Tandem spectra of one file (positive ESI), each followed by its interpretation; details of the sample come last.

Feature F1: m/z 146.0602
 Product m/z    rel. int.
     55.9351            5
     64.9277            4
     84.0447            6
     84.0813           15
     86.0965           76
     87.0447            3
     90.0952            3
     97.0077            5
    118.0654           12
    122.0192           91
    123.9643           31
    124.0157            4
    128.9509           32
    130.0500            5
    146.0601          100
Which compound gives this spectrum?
Ion formula probably C9H8NO+. Possibly formed in the source. Much of the strong signal is not assigned to this ion. RT 123 s.

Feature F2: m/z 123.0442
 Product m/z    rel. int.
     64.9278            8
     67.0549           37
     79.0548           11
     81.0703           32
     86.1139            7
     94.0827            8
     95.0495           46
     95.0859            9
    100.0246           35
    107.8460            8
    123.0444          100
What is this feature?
Ion formula C7H7O2+; adduct and structure open. RT 132 s.

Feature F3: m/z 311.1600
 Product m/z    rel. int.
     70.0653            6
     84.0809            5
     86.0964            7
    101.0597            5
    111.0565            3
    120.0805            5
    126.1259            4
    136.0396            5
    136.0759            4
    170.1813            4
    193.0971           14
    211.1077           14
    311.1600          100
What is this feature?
Ion formula probably C15H23N2O5+. A better scan would help confirm this. RT 139 s.
Annotated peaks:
  70.0653 = C4H8N+
  84.0809 = C5H10N+
  86.0964 = C5H12N+
  101.0597 = C5H9O2+
  120.0805 = C8H10N+
  136.0396 = C7H6NO2+
  136.0759 = C8H10NO+
  193.0971 = C10H13N2O2+
  211.1077 = C10H15N2O3+
  311.1600 = precursor

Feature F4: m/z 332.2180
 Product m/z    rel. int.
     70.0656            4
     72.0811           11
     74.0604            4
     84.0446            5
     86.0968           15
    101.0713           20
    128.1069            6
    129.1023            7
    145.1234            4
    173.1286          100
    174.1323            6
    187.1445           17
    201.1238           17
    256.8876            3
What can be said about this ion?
Likely formula C15H29N3O5 ([M+H]+, ion C15H30N3O5+). RT 125 s.
Annotated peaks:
  70.0656 = C4H8N+
  72.0811 = C4H10N+
  84.0446 = C4H6NO+
  86.0968 = C5H12N+
  101.0713 = C4H9N2O+
  128.1069 = C7H14NO+
  129.1023 = C6H13N2O+
  173.1286 = C8H17N2O2+
  187.1445 = C9H19N2O2+
  201.1238 = C9H17N2O3+
Ranked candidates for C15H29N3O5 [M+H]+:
  Thr-Val-Leu, CC(C)CC(NC(=O)C(NC(=O)C(N)C(C)O)C(C)C)C(=O)O 0.20
  Thr-Val-Ile, CCC(C)C(NC(=O)C(NC(=O)C(N)C(C)O)C(C)C)C(=O)O 0.14
  not listed 0.66

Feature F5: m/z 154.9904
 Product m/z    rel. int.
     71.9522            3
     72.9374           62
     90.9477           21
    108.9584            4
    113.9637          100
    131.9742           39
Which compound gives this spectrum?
Reads as inorganic or metal-containing ion. RT 125 s.

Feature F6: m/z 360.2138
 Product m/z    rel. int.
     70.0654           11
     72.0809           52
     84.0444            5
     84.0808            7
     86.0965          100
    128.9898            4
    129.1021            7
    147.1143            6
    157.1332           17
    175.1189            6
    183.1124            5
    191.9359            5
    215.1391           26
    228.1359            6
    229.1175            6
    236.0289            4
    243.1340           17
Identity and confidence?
Tentatively Ile-Glu-Val, CCC(C)C(N)C(=O)NC(CCC(=O)O)C(=O)NC(C(=O)O)C(C)C or a related isomer (C16H29N3O6, [M+H]+). RT 139 s.
Annotated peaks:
  70.0654 = C4H8N+
  72.0809 = C4H10N+
  84.0444 = C4H6NO+
  84.0808 = C5H10N+
  86.0965 = C5H12N+
  129.1021 = C6H13N2O+
  157.1332 = C8H17N2O+
  183.1124 = C9H15N2O2+
  215.1391 = C10H19N2O3+
  229.1175 = C10H17N2O4+
  243.1340 = C11H19N2O4+
Ranked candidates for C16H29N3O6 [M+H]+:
  Ile-Glu-Val, CCC(C)C(N)C(=O)NC(CCC(=O)O)C(=O)NC(C(=O)O)C(C)C 0.43
  Leu-Glu-Val, CC(C)CC(N)C(=O)NC(CCC(=O)O)C(=O)NC(C(=O)O)C(C)C 0.09
  not listed 0.48

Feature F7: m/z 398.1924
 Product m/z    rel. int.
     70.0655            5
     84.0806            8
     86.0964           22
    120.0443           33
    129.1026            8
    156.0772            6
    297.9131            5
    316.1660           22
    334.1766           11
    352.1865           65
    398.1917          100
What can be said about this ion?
Neutral losses: CH2O2 to 352.1865, CH2O2 + H2O to 334.1766. Formula candidates: C18H28N3O7+ 0.75. The first would be C18H27N3O7 as [M+H]+. If C18H28N3O7+: assigned ions: 352.1865 C17H26N3O5+, 334.1766 C17H24N3O4+, 316.1660 C17H22N3O3+, 156.0772 C6H10N3O2+, 129.1026 C6H13N2O+, 120.0443 C7H6NO+, 86.0964 C5H12N+, 84.0806 C5H10N+, 70.0655 C4H8N+. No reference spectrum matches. RT 135 s.

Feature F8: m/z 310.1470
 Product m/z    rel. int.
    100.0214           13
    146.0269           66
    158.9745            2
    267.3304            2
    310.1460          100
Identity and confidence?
Ion formula probably C16H24NO3S+. A better scan would help confirm this. RT 117 s.
Annotated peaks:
  100.0214 = C4H6NS+
  146.0269 = C5H8NO2S+
  310.1460 = precursor

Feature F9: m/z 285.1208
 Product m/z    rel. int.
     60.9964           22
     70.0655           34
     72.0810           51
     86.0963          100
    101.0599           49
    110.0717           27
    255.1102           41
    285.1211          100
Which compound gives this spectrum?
Likely formula C14H18N2O3 ([M+Na]+, ion C14H18N2NaO3+). A better scan would help confirm this. RT 138 s.
Annotated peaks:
  70.0655 = C4H8N+
  72.0810 = C4H10N+
  86.0963 = C5H12N+
  101.0599 = C5H9O2+
  255.1102 = C13H16N2NaO2+
  285.1211 = precursor

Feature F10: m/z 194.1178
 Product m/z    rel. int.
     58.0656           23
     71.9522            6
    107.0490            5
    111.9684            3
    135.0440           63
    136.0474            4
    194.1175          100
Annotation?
Tentatively (4-carboxyphenyl)methyl-trimethylazanium, C[N+](C)(C)Cc1ccc(C(=O)O)cc1 (C11H16NO2, [M]+). RT 121 s.
Annotated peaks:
  58.0656 = C3H8N+
  107.0490 = C7H7O+
  135.0440 = C8H7O2+
  194.1175 = precursor
Ranked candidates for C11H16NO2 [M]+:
  (4-carboxyphenyl)methyl-trimethylazanium, C[N+](C)(C)Cc1ccc(C(=O)O)cc1 0.57
  (3-carboxyphenyl)methyl-trimethylazanium, C[N+](C)(C)Cc1cccc(C(=O)O)c1 0.06
  not listed 0.37

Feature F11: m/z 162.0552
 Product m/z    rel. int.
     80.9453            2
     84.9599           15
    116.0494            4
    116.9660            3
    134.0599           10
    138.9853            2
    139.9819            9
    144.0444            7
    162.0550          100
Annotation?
Likely formula C9H7NO2 ([M+H]+, ion C9H8NO2+). RT 124 s.

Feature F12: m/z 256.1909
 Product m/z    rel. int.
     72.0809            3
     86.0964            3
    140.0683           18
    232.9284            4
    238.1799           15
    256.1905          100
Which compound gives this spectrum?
Ion formula probably C14H26NO3+. RT 129 s.

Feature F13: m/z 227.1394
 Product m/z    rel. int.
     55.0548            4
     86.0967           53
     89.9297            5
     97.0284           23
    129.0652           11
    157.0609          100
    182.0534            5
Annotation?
Tentatively pentobarbital, CCCC(C)C1(CC)C(=O)NC(=O)NC1=O (C11H18N2O3, [M+H]+). RT 116 s.
Annotated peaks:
  55.0548 = C4H7+
  86.0967 = C5H12N+
  97.0284 = C5H5O2+
  129.0652 = C5H9N2O2+
  157.0609 = C6H9N2O3+
Ranked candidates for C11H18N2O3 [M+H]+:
  pentobarbital, CCCC(C)C1(CC)C(=O)NC(=O)NC1=O 0.59
  Amobarbital, CCC1(CCC(C)C)C(=O)N=C(O)NC1=O 0.14
  5-ethyl-5-pentan-3-yl-1,3-diazinane-2,4,6-trione, CCC(CC)C1(CC)C(=O)NC(=O)NC1=O 0.08
  not listed 0.19

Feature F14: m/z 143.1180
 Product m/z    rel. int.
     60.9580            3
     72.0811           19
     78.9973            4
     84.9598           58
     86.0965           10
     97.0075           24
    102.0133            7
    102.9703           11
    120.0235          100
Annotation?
Likely formula C7H14N2O ([M+H]+, ion C7H15N2O+). Much of the strong signal is not assigned to this ion. RT 129 s.

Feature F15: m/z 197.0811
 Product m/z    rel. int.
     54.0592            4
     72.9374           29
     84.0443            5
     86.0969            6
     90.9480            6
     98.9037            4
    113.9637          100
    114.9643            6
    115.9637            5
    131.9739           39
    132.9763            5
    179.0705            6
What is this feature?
Reads as inorganic or metal-containing ion. A better scan would help confirm this. RT 133 s.

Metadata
Sample origin: Rattus norvegicus
Acquired on: Q Exactive
Sample: method: C18 reverse phase, positive mode, Q Exactive; extract: 50% MeOH; setting: site NY; material: cecum
Title: CMI - SEED - Cecum Metabolomics
Tags: rat, cecum, SEED, CMI
